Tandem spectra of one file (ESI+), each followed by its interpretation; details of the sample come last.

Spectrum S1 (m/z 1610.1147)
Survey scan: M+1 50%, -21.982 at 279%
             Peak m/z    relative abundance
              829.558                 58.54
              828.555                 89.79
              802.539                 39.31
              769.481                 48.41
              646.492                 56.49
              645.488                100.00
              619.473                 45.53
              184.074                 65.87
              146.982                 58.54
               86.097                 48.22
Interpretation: Tentative composition C90H160N2NaO16P2+. Another ion of the same compound would help confirm this. Much of the strong signal is not assigned to this ion. Elutes at 8.2 min. Collision energy 25.

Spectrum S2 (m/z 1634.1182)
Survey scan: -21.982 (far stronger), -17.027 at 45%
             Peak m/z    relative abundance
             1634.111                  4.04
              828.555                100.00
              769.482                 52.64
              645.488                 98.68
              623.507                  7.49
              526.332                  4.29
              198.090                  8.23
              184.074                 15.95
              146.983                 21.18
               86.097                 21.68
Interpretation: Tentative composition C92H160N2NaO16P2+. Another ion of the same compound would help confirm this. Much of the strong signal is not assigned to this ion. Elutes at 8.2 min. Collision energy 25.

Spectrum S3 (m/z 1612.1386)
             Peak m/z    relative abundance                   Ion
             1612.140                  1.34           precursor
              807.576                  3.26
              806.572                 17.21
              198.090                  1.97
              185.077                  1.96
              184.074                100.00          C5H15NO4P+
              125.001                  2.01
              104.108                  1.11
               86.097                  4.56             C5H12N+
Interpretation: Likely the lipid PC 38:6 (C46H80NO8P, [2M+H]+). Another ion of the same compound would help confirm this. (p = 0.88). Elutes at 8.2 min. Collision energy 25.

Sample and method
Mass spectrometer: Thermo Q Exactive Plus Orbitrap
Method: positive mode, reversed phase C18
Run type: pooled QC
This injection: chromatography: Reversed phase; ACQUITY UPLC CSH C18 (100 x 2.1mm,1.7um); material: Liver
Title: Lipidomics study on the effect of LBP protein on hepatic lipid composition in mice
